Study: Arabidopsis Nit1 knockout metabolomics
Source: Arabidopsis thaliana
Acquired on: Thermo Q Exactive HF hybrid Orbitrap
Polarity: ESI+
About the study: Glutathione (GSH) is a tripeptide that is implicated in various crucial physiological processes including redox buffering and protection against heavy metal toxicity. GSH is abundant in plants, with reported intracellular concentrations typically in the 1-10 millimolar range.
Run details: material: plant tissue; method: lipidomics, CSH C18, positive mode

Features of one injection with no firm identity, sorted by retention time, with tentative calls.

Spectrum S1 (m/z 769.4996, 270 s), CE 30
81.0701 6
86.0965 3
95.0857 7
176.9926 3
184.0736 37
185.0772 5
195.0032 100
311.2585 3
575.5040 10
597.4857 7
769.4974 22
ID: Small ions: 95.0857 C7H11+, 81.0701 C6H9+.

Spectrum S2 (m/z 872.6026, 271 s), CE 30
81.0700 6 (C6H9+)
83.0856 3
95.0857 6 (C7H11+)
111.0441 9 (C6H7O2+)
135.1168 4 (C10H15+)
137.0599 53 (C8H9O2+)
147.1170 3
175.1116 3
179.1070 3
203.1796 9 (C15H23+)
213.1638 4
221.1902 3
231.1746 14 (C16H23O+)
249.1852 15 (C16H25O2+)
277.1801 82 (C17H25O3+)
295.1908 15 (C17H27O4+)
320.2221 10 (C19H30NO3+)
351.2159 4
423.3834 3
699.5566 100
731.5829 78 (C45H79O7+ (loss of C2H8NO4P))
840.5740 11 (C46H83NO10P+ (loss of CH4O))
872.5972 6 (C47H87NO11P+ precursor)
ID: Best ion formula, uncertain: C47H87NO11P+. Estimated probability 0.52.
Ranked candidates for C47H86NO11P [M+H]+: CCCCCCCCC=CCCCCCCCCCCCCCC(=O)OCC(COP(=O)(O)OCCN)OC(=O)CC=CCC1C(O)CC(O)C1C=CC(O)CCCCC (19%) | CCCCCCCCC=CCCCCCCCCCCCCCC(=O)OC(COC(=O)CC=CCC1C(O)CC(O)C1C=CC(O)CCCCC)COP(=O)(O)OCCN (6%) | CCCCCC=CCC(O)C(O)CCCCCCCC(=O)OC(COC(=O)CCCCCCCCCCCCc1oc(CCCCC)c(C)c1C)COP(=O)(O)OCCN (5%) | something else (70%)

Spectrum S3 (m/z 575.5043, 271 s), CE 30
71.0857 19 (C5H11+)
79.0543 7 (C6H7+)
81.0700 44 (C6H9+)
83.0857 16 (C6H11+)
85.1013 16 (C6H13+)
91.0545 4 (C7H7+)
93.0701 9 (C7H9+)
95.0857 46 (C7H11+)
97.0650 1
97.1014 9 (C7H13+)
99.0804 1
105.0700 3 (C8H9+)
107.0856 6 (C8H11+)
109.1014 22 (C8H13+)
111.1168 2 (C8H15+)
119.0857 3 (C9H11+)
121.1013 5 (C9H13+)
123.1170 12 (C9H15+)
133.1014 4 (C10H13+)
135.1169 4 (C10H15+)
137.1326 6 (C10H17+)
147.1169 3 (C11H15+)
149.1325 2 (C11H17+)
151.1482 2 (C11H19+)
161.1328 3 (C12H17+)
163.1481 2 (C12H19+)
175.1483 3 (C13H19+)
239.2372 7 (C16H31O+)
245.2258 2
263.2370 6 (C18H31O+)
575.5041 100 (C37H67O4+ precursor)
ID: Best ion formula, uncertain: C37H67O4+. This spectrum alone may not be enough to confirm it. Estimated probability 0.67.

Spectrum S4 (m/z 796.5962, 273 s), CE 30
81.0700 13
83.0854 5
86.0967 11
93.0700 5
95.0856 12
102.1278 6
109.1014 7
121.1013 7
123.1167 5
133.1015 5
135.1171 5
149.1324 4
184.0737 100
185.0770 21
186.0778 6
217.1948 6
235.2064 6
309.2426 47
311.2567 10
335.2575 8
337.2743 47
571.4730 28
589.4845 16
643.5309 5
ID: Small ions: 135.1171 C10H15+, 123.1167 C9H15+, 121.1013 C9H13+, 109.1014 C8H13+, 102.1278 C6H16N+, 95.0856 C7H11+, 93.0700 C7H9+, 86.0967 C5H12N+, 83.0854 C6H11+, 81.0700 C6H9+.

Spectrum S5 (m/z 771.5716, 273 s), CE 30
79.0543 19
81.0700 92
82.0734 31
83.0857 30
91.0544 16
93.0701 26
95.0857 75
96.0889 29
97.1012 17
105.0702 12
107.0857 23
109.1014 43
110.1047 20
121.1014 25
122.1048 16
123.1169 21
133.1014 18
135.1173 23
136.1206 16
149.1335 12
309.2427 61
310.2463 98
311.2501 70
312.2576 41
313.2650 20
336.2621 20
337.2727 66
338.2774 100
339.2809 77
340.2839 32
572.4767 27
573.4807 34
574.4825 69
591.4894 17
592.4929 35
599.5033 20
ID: Small ions: 135.1173 C10H15+, 133.1014 C10H13+, 123.1169 C9H15+, 121.1014 C9H13+, 109.1014 C8H13+, 107.0857 C8H11+, 105.0702 C8H9+, 97.1012 C7H13+, 95.0857 C7H11+, 93.0701 C7H9+, 91.0544 C7H7+, 83.0857 C6H11+, 81.0700 C6H9+, 79.0543 C6H7+. Commonly read as 91.0544 (benzyl or tropylium), though other structures fit.

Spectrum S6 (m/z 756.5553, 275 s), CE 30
86.0966 9 (C5H12N+)
125.0000 5 (C2H6O4P+)
184.0736 100 (C5H15NO4P+)
756.5555 4 (C42H79NO8P+ precursor)
ID: C42H79NO8P+; most likely C42H78NO8P as [M+H]+. No structure assigned. Likely class: Glycerophospholipids. Estimated probability 0.93.

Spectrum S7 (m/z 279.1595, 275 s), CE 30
149.0236 100 (C8H5O3+ (loss of C8H18O))
ID: Tentatively Dibutyl phthalate, CCCCOC(=O)c1ccccc1C(=O)OCCCC or a related isomer (C16H22O4, [M+H]+). Likely class: Benzene and substituted derivatives. Estimated probability 0.61.
Ranked candidates for C16H22O4 [M+H]+: Dibutyl phthalate, CCCCOC(=O)c1ccccc1C(=O)OCCCC (47%) | Diisobutyl phthalate, CC(C)COC(=O)c1ccccc1C(=O)OCC(C)C (8%) | Octyl hydrogen phthalate, CCCCCCCCOC(=O)c1ccccc1C(=O)O (6%) | Butyl isobutyl phthalate, CCCCOC(=O)c1ccccc1C(=O)OCC(C)C (3%) | something else (36%)

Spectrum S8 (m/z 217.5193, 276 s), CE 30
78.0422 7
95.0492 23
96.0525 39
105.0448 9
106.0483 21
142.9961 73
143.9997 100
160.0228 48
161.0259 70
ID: No annotation.

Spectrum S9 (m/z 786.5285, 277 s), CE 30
81.0700 3
86.0965 13 (C5H12N+)
87.0999 5
95.0856 4 (C7H11+)
125.0000 7 (C2H6O4P+)
184.0736 100 (C5H15NO4P+)
185.0770 44
186.0779 46
187.0813 11
601.5195 28 (C39H69O4+ (loss of C3H8NO6P))
ID: C42H77NO10P+; most likely C42H76NO10P as [M+H]+. No structure assigned. Likely class: Glycerophospholipids. A better scan would help confirm this. Estimated probability 0.91. The spectrum may be mixed.

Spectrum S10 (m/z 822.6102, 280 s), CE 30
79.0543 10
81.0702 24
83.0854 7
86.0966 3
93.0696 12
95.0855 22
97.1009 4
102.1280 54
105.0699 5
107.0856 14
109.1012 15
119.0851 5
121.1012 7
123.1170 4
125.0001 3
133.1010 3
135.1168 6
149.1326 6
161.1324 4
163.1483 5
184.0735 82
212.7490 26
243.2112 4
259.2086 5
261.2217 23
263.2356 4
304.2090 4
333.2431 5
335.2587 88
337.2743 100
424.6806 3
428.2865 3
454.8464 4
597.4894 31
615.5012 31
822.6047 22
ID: Small ions: 149.1326 C11H17+, 135.1168 C10H15+, 121.1012 C9H13+, 109.1012 C8H13+, 107.0856 C8H11+, 105.0699 C8H9+, 102.1280 C6H16N+, 95.0855 C7H11+, 93.0696 C7H9+, 83.0854 C6H11+, 81.0702 C6H9+, 79.0543 C6H7+.

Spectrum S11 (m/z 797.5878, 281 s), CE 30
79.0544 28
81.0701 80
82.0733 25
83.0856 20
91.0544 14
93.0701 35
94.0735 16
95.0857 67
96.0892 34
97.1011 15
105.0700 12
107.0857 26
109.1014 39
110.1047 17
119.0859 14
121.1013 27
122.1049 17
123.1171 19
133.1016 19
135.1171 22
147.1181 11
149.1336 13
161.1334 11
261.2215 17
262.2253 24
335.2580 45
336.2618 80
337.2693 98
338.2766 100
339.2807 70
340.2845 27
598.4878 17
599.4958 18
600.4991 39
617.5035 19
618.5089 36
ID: Best ion formula, uncertain: C45H83NO8P+. What was isolated is the M+1 isotope of that ion. Estimated probability 0.81.

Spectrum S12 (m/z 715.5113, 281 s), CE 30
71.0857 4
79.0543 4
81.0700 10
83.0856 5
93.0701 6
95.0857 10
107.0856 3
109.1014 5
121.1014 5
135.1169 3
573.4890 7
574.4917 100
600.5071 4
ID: The ion is C39H73NO8P+. What was isolated is the M+1 isotope of that ion.

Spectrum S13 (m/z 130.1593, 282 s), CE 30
74.0966 10 (C4H12N+ (loss of C4H8))
88.1123 55 (C5H14N+ (loss of C3H6))
130.1593 100 (C8H20N+ precursor)
ID: The ion is C8H20N+. Likely class: Organonitrogen compounds. Estimated probability 1.00.

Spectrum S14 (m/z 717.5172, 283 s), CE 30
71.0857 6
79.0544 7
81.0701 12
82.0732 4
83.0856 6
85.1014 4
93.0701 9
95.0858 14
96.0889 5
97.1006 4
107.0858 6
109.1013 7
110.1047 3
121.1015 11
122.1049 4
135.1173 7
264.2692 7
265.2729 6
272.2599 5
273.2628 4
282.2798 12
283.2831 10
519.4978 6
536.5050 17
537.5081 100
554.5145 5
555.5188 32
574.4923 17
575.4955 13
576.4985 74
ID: Mass differences fit C2H8NO4P to 576.4985. Small ions: 135.1173 C10H15+, 121.1015 C9H13+, 109.1013 C8H13+, 107.0858 C8H11+, 95.0858 C7H11+, 93.0701 C7H9+, 83.0856 C6H11+, 81.0701 C6H9+, 79.0544 C6H7+, 71.0857 C5H11+. The spectrum may be mixed.

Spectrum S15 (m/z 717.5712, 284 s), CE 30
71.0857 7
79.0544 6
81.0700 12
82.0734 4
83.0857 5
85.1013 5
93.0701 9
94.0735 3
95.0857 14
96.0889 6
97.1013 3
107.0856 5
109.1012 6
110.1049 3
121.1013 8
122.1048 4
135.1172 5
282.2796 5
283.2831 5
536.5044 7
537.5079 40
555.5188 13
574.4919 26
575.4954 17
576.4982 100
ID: The ion is C40H78NO9+. Likely class: Sphingolipids. What was isolated is the M+1 isotope of that ion. Estimated probability 0.97. The spectrum may be mixed.

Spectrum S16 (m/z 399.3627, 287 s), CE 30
71.0857 3
81.0701 6 (C6H9+)
83.0493 6 (C5H7O+)
83.0857 2
95.0857 5 (C7H11+)
97.0650 66 (C6H9O+)
97.1013 4 (C7H13+)
109.0650 70 (C7H9O+)
109.1015 4 (C8H13+)
121.1014 2
123.0805 7 (C8H11O+)
123.1175 2
133.1014 2
135.1168 2
145.1014 2
149.1330 3
163.1118 2
173.1332 2
241.1955 2
255.2117 3 (C19H27+ (loss of C9H20O))
381.3526 9 (C28H45+ (loss of H2O))
399.3628 100 (C28H47O+ precursor)
ID: Tentatively campest-4-en-3-one, CC(C)C(C)CCC(C)C1CCC2C3CCC4=CC(=O)CCC4(C)C3CCC12C (C28H46O, [M+H]+). Likely class: Steroids and steroid derivatives. Estimated probability 0.70.
Ranked candidates for C28H46O [M+H]+: campest-4-en-3-one, CC(C)C(C)CCC(C)C1CCC2C3CCC4=CC(=O)CCC4(C)C3CCC12C (70%) | CCC(C)CCCC(C)C1CCC2C3CCC4=CC(=O)CCC4(C)C3CCC12C (3%) | something else (27%)
